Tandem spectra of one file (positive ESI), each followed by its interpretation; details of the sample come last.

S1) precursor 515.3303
60.0560 <4> 70.0655 <57> [C4H8N+] 72.0811 <21> [C4H10N+] 84.0445 <6> [C4H6NO+] 86.0966 <100> [C5H12N+] 87.0998 <5> 101.0711 <8> [C4H9N2O+] 112.0872 <6> [C5H10N3+] 115.0869 <7> [C5H11N2O+] 116.0709 <16> [C5H10NO2+] 129.0661 <4> [C5H9N2O2+] 131.1184 <22> [C6H15N2O+] 142.0980 <8> [C6H12N3O+] 158.0926 <19> [C6H12N3O2+] 169.0973 <4> [C8H13N2O2+] 175.1194 <32> [C6H15N4O2+] 182.1294 <6> [C9H16N3O+] 183.1135 <7> [C9H15N2O2+] 187.1082 <7> [C8H15N2O3+] 200.1402 <6> [C9H18N3O2+] 203.1034 <4> [C8H15N2O4+] 215.1393 <19> [C10H19N2O3+] 217.1184 <14> [C9H17N2O4+] 225.1237 <9> [C11H17N2O3+] 228.1343 <5> [C10H18N3O3+] 242.1501 <23> [C11H20N3O3+] 257.1609 <14> [C11H21N4O3+] 515.3315 <73> [C22H43N8O6+ precursor]
Interpretation: Best ion formula, uncertain: C22H43N8O6+. Elutes at 76 s.

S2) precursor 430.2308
70.0655 <89> [C4H8N+] 71.0688 <6> 72.0811 <26> [C4H10N+] 84.0445 <5> [C4H6NO+] 84.0810 <12> [C5H10N+] 86.0966 <100> [C5H12N+] 87.0999 <5> 102.0551 <9> [C4H8NO2+] 110.0716 <10> [C5H8N3+] 115.0869 <12> [C5H11N2O+] 127.0871 <10> [C6H11N2O+] 129.1027 <16> [C6H13N2O+] 130.0868 <10> [C6H12NO2+] 143.0820 <7> [C6H11N2O2+] 143.1184 <9> [C7H15N2O+] 147.1133 <15> [C6H15N2O2+] 155.0818 <9> [C7H11N2O2+] 157.1337 <6> [C8H17N2O+] 171.1131 <6> [C8H15N2O2+] 185.1291 <5> [C9H17N2O2+] 185.1654 <6> [C10H21N2O+] 199.1813 <7> [C11H23N2O+] 203.1034 <32> [C8H15N2O4+] 217.1186 <21> [C9H17N2O4+] 229.1550 <43> [C11H21N2O3+] 230.1585 <7> 242.1501 <9> [C11H20N3O3+] 286.1763 <6> [C13H24N3O4+]
Interpretation: Likely formula C18H31N5O7 ([M+H]+, ion C18H32N5O7+). A better scan would help confirm this. Elutes at 96 s.

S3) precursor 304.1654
70.0655 <14> [C4H8N+] 72.0811 <32> [C4H10N+] 84.0810 <5> [C5H10N+] 86.0966 <23> [C5H12N+] 98.0602 <4> [C5H8NO+] 110.0716 <9> [C5H8N3+] 116.0710 <15> [C5H10NO2+] 120.0812 <20> [C8H10N+] 129.1028 <5> [C6H13N2O+] 130.0657 <18> [C9H8N+] 132.0813 <29> [C9H10N+] 135.0810 <6> [C9H11O+] 136.0763 <4> 144.0813 <39> [C10H10N+] 145.0846 <5> 156.0772 <4> 159.0919 <100> [C10H11N2+] 160.0952 <10> 163.0756 <14> [C10H11O2+] 170.0604 <22> [C11H8NO+] 188.0713 <7> [C11H10NO2+] 205.0978 <3> 259.1445 <7> [C15H19N2O2+ (CH3NO lost)] 263.1393 <4> 287.1394 <54> [C16H19N2O3+ (NH3 lost)] 288.0904 <5> 288.1430 <10> 304.1654 <5> [C16H22N3O3+ precursor]
Interpretation: Likely Val-trp, CC(C)C(N)C(=O)NC(Cc1c[nH]c2ccccc12)C(=O)O or a close isomer (C16H21N3O3, [M+H]+). Likely class: Carboxylic acids and derivatives. Elutes at 116 s.
Structure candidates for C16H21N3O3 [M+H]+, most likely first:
- 72% Val-trp, CC(C)C(N)C(=O)NC(Cc1c[nH]c2ccccc12)C(=O)O
- 4% tryptophylvaline, CC(C)C(NC(=O)C(N)Cc1c[nH]c2ccccc12)C(=O)O
- 3% 2-(2-aminopentanoylamino)-3-(1H-indol-3-yl)propanoic acid, CCCC(N)C(=O)NC(Cc1c[nH]c2ccccc12)C(=O)O
- 21% none of these

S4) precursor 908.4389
60.0449 <20> [C2H6NO+] 70.0655 <100> [C4H8N+] 72.0811 <34> [C4H10N+] 84.0446 <20> [C4H6NO+] 101.0712 <26> [C4H9N2O+] 102.0552 <7> [C4H8NO2+] 118.0866 <7> [C5H12NO2+] 136.0763 <45> [C8H10NO+] 141.1028 <7> [C7H13N2O+] 181.0613 <30> [C8H9N2O3+] 181.0977 <9> [C9H13N2O2+] 183.1135 <23> [C9H15N2O2+] 199.0722 <9> 228.1346 <68> [C10H18N3O3+] 229.1187 <46> [C10H17N2O4+] 229.1367 <7> 233.1288 <80> [C13H17N2O2+] 234.1324 <9> 246.1452 <32> [C10H20N3O4+] 250.0824 <13> [C11H12N3O4+] 261.1237 <35> [C14H17N2O3+] 268.0931 <10> [C11H14N3O5+] 278.1502 <8> [C14H20N3O3+] 286.1037 <21> [C11H16N3O6+] 292.1295 <15> [C14H18N3O4+] 389.1825 <30> 506.2629 <48> 507.2661 <13>
Interpretation: Best ion formula, uncertain: C40H62N9O15+. Elutes at 135 s.

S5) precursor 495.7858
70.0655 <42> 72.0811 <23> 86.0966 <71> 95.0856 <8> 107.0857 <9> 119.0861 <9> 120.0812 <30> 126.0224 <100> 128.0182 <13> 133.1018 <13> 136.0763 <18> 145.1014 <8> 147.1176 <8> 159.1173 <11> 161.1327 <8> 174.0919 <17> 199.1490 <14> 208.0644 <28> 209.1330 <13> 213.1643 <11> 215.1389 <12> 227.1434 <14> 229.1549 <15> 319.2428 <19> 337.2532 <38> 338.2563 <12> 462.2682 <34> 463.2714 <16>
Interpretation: Low-mass fragments fit 161.1327 C12H17+, 159.1173 C12H15+, 147.1176 C11H15+, 145.1014 C11H13+, 136.0763 C8H10NO+, 133.1018 C10H13+, 120.0812 C8H10N+, 119.0861 C9H11+, 107.0857 C8H11+, 95.0856 C7H11+, 86.0966 C5H12N+, 72.0811 C4H10N+, 70.0655 C4H8N+. Often a marker: 136.0763 (tyrosine immonium), 120.0812 (phenylalanine immonium), 86.0966 (leucine or isoleucine immonium); isomers are possible. No confident formula. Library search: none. Elutes at 168 s.

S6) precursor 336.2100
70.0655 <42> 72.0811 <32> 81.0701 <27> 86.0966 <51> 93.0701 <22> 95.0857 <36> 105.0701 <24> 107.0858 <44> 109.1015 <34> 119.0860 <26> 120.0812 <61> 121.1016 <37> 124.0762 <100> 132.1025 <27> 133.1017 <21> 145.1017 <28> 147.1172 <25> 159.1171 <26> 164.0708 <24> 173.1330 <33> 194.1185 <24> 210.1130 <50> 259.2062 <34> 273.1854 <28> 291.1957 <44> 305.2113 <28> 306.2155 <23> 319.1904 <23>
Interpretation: Low-mass fragments fit 173.1330 C13H17+, 159.1171 C12H15+, 147.1172 C11H15+, 145.1017 C11H13+, 133.1017 C10H13+, 132.1025 C6H14NO2+, 124.0762 C7H10NO+, 121.1016 C9H13+, 120.0812 C8H10N+, 119.0860 C9H11+, 109.1015 C8H13+, 107.0858 C8H11+, 105.0701 C8H9+, 95.0857 C7H11+, 93.0701 C7H9+, 86.0966 C5H12N+, 81.0701 C6H9+, 72.0811 C4H10N+, 70.0655 C4H8N+. Often a marker: 120.0812 (phenylalanine immonium), 86.0966 (leucine or isoleucine immonium), 70.0655 (proline immonium); isomers are possible. No confident formula. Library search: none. Elutes at 189 s.

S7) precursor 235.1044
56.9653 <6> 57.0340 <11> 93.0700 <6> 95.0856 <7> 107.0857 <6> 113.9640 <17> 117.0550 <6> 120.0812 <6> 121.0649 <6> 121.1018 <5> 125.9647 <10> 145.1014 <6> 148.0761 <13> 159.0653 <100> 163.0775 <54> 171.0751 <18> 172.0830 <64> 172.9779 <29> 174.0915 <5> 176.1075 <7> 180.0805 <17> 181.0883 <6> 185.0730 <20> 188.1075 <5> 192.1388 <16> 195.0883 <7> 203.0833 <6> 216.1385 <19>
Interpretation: Low-mass fragments fit 121.0649 C8H9O+, 120.0812 C8H10N+, 117.0550 C5H9O3+, 107.0857 C8H11+, 95.0856 C7H11+, 93.0700 C7H9+, 57.0340 C3H5O+. No confident formula. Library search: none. Elutes at 194 s.

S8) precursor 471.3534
69.0702 <4> 72.0810 <20> [C4H10N+] 81.0701 <5> [C6H9+] 86.0965 <100> [C5H12N+] 87.0999 <6> 93.0699 <3> 95.0856 <5> [C7H11+] 107.0858 <6> [C8H11+] 109.1014 <5> [C8H13+] 119.0860 <3> 121.1015 <4> 145.1015 <3> 146.1180 <34> [C7H16NO2+] 147.1164 <3> 165.0912 <9> [C10H13O2+] 180.1022 <5> [C10H14NO2+] 185.1654 <47> [C10H21N2O+] 186.1691 <5> 199.1810 <8> [C11H23N2O+] 213.1601 <39> [C11H21N2O2+] 214.1637 <5> 227.1760 <4> [C12H23N2O2+] 259.2018 <35> [C13H27N2O3+] 260.2054 <6> 287.1395 <4> 326.2438 <5> [C17H32N3O3+] 345.1443 <6> 346.1481 <16>
Interpretation: Likely formula C24H46N4O5 ([M+H]+, ion C24H47N4O5+). Likely class: Polypeptides. Elutes at 208 s.

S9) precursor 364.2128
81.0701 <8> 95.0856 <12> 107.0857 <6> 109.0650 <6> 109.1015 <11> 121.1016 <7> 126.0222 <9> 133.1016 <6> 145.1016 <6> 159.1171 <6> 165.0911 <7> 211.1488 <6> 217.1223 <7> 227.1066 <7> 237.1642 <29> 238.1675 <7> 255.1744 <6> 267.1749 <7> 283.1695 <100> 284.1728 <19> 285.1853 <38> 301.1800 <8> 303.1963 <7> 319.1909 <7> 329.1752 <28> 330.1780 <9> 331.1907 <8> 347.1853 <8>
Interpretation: Losses from the precursor: H2O + NH3 to 329.1752. Candidate ion formulas, none certain: C20H30NO5+ 0.80. Assuming C20H30NO5+: fragments: 347.1853 C20H27O5+, 329.1752 C20H25O4+, 319.1909 C19H27O4+, 303.1963 C19H27O3+, 301.1800 C19H25O3+, 285.1853 C19H25O2+, 283.1695 C19H23O2+, 267.1749 C19H23O+, 255.1744 C18H23O+, 237.1642 C18H21+, 217.1223 C14H17O2+, 211.1488 C16H19+, 165.0911 C10H13O2+, 159.1171 C12H15+, 145.1016 C11H13+, 133.1016 C10H13+, 121.1016 C9H13+, 109.1015 C8H13+, 109.0650 C7H9O+, 107.0857 C8H11+, 95.0856 C7H11+, 81.0701 C6H9+. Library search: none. Elutes at 240 s.

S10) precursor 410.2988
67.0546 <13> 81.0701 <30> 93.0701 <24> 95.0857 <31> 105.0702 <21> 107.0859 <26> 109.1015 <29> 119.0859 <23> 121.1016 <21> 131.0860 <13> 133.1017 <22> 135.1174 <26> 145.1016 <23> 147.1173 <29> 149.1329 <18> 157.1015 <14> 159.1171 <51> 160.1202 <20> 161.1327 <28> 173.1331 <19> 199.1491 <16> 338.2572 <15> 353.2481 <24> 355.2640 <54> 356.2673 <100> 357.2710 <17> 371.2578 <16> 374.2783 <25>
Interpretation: Losses from the precursor: 2 H2O to 374.2783, 3 H2O to 356.2673. Low-mass fragments fit 173.1331 C13H17+, 161.1327 C12H17+, 159.1171 C12H15+, 157.1015 C12H13+, 149.1329 C11H17+, 147.1173 C11H15+, 145.1016 C11H13+, 135.1174 C10H15+, 133.1017 C10H13+, 131.0860 C10H11+, 121.1016 C9H13+, 119.0859 C9H11+, 109.1015 C8H13+, 107.0859 C8H11+, 105.0702 C8H9+, 95.0857 C7H11+, 93.0701 C7H9+, 81.0701 C6H9+, 67.0546 C5H7+. No confident formula. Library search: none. Elutes at 249 s.

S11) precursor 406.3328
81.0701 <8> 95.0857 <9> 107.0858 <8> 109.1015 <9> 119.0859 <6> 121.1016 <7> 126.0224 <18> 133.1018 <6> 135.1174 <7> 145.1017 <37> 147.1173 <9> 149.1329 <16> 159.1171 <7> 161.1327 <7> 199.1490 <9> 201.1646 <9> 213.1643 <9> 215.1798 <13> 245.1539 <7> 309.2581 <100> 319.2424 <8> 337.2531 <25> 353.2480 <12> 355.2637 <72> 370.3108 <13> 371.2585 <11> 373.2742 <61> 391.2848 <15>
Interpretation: Best ion formula, uncertain: C25H44NO3+. Much of the strong signal is not assigned to this ion. Elutes at 279 s.

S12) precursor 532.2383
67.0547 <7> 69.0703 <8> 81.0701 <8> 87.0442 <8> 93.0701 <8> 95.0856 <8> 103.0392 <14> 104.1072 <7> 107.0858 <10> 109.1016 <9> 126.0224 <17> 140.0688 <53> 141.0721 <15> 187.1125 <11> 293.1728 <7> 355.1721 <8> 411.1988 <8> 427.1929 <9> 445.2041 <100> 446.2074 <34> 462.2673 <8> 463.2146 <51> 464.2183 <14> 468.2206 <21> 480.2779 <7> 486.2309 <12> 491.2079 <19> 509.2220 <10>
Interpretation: Low-mass fragments fit 109.1016 C8H13+, 107.0858 C8H11+, 104.1072 C5H14NO+, 103.0392 C4H7O3+, 95.0856 C7H11+, 93.0701 C7H9+, 87.0442 C4H7O2+, 81.0701 C6H9+, 69.0703 C5H9+, 67.0547 C5H7+. No confident formula. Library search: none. Elutes at 284 s.

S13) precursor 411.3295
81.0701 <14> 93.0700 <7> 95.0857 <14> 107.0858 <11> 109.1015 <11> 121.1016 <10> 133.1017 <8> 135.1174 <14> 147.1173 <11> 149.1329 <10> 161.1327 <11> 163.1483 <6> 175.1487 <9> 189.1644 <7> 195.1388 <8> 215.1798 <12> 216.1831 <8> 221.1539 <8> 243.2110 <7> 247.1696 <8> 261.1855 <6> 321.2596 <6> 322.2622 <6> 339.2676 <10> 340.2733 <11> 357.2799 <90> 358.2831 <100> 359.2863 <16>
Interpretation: Low-mass fragments fit 163.1483 C12H19+, 161.1327 C12H17+, 149.1329 C11H17+, 147.1173 C11H15+, 135.1174 C10H15+, 133.1017 C10H13+, 121.1016 C9H13+, 109.1015 C8H13+, 107.0858 C8H11+, 95.0857 C7H11+, 93.0700 C7H9+, 81.0701 C6H9+. No confident formula. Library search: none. Elutes at 297 s.

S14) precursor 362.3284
55.0548 <5> [C4H7+] 57.0704 <9> [C4H9+] 60.0449 <100> [C2H6NO+] 67.0546 <9> [C5H7+] 69.0702 <15> [C5H9+] 71.0858 <6> [C5H11+] 72.0447 <6> [C3H6NO+] 81.0701 <15> [C6H9+] 83.0857 <16> [C6H11+] 90.0551 <14> [C3H8NO2+] 91.0544 <8> [C7H7+] 93.0701 <8> [C7H9+] 95.0857 <16> [C7H11+] 97.1014 <20> [C7H13+] 99.0806 <11> [C6H11O+] 107.0858 <6> [C8H11+] 109.1015 <9> [C8H13+] 111.1171 <8> [C8H15+] 121.1018 <5> [C9H13+] 126.0224 <28> 135.1174 <6> [C10H15+] 137.0604 <6> 218.1180 <16> 260.1280 <5> 326.3058 <10> [C20H40NO2+ (2 H2O lost)] 344.3162 <39> [C20H42NO3+ (H2O lost)] 345.3197 <10> 362.3269 <56> [C20H44NO4+ precursor]
Interpretation: Likely formula C20H43NO4 ([M+H]+, ion C20H44NO4+). Elutes at 299 s.

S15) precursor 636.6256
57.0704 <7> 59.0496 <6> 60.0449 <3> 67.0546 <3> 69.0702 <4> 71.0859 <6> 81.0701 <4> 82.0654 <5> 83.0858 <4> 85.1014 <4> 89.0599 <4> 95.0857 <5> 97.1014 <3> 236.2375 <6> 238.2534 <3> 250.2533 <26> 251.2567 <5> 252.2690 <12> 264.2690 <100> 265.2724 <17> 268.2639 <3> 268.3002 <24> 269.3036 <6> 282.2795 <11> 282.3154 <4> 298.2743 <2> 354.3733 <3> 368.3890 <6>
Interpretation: Low-mass fragments fit 71.0859 C5H11+, 59.0496 C3H7O+, 57.0704 C4H9+. No confident formula. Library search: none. Elutes at 352 s.

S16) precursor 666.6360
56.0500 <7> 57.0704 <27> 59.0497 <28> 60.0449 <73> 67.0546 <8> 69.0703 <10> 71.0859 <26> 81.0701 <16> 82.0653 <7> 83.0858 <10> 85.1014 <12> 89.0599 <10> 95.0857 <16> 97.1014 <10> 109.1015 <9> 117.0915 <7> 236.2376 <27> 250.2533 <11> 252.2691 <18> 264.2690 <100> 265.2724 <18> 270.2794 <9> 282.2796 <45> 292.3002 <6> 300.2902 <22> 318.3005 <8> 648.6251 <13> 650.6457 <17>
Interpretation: Losses from the precursor: H2O to 648.6251. Low-mass fragments fit 117.0915 C6H13O2+, 109.1015 C8H13+, 97.1014 C7H13+, 95.0857 C7H11+, 89.0599 C4H9O2+, 85.1014 C6H13+, 83.0858 C6H11+, 82.0653 C5H8N+, 81.0701 C6H9+, 71.0859 C5H11+, 69.0703 C5H9+, 67.0546 C5H7+, 60.0449 C2H6NO+, 59.0497 C3H7O+, 57.0704 C4H9+, 56.0500 C3H6N+. No confident formula. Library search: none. Elutes at 353 s.

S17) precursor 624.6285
57.0704 <31> [C4H9+] 60.0449 <57> [C2H6NO+] 61.0112 <26> 67.0547 <42> [C5H7+] 69.0703 <32> [C5H9+] 70.0655 <61> [C4H8N+] 71.0859 <24> [C5H11+] 81.0702 <53> [C6H9+] 83.0858 <32> [C6H11+] 95.0857 <69> [C7H11+] 97.1014 <32> [C7H13+] 109.1016 <38> [C8H13+] 115.0870 <100> 123.1172 <18> [C9H15+] 238.2535 <25> [C16H32N+] 256.2640 <39> [C16H34NO+] 264.2690 <18> [C18H34N+] 266.2850 <74> [C18H36N+] 268.3002 <26> [C18H38N+] 269.3037 <23> 284.2953 <56> [C18H38NO+] 297.2614 <22> 314.2879 <48> 340.3579 <36> [C22H46NO+] 368.3900 <20> [C24H50NO+] 606.6185 <72> [C40H80NO2+ (H2O lost)] 607.6223 <41> 608.5807 <25>
Interpretation: Composition C40H82NO3+; not identified further. Likely class: Sphingolipids. Elutes at 361 s.

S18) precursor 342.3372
57.0704 <4> 71.0857 <2> 81.0699 <2> 83.0856 <2> 95.0854 <2> 97.1012 <1> 109.1015 <2> 163.0754 <2> 283.2635 <100> [C18H35O2+ (C3H9N lost)] 284.2670 <21> 285.2698 <1> 342.3373 <29> [C21H44NO2+ precursor]
Interpretation: Tentatively hexadecanoylcholine, CCCCCCCCCCCCCCCC(=O)OCC[N+](C)(C)C or a related isomer (C21H44NO2, [M]+). Likely class: Organonitrogen compounds. Elutes at 376 s.
Structure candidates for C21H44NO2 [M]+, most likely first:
- 67% hexadecanoylcholine, CCCCCCCCCCCCCCCC(=O)OCC[N+](C)(C)C
- 33% none of these

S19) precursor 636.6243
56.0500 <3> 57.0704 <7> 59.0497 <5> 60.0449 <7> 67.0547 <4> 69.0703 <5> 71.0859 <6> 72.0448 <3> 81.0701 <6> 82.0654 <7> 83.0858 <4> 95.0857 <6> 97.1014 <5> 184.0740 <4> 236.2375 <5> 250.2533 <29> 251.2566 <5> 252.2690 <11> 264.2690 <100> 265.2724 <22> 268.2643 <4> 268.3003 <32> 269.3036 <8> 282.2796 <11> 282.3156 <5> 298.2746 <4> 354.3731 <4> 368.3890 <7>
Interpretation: Low-mass fragments fit 95.0857 C7H11+, 82.0654 C5H8N+, 81.0701 C6H9+, 71.0859 C5H11+, 69.0703 C5H9+, 60.0449 C2H6NO+, 57.0704 C4H9+. No confident formula. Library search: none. Elutes at 376 s.

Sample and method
Source: Mus musculus
Acquired on: Q-Exactive
Run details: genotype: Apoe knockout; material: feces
Title: ApoEKO IHC mousegut
MassIVE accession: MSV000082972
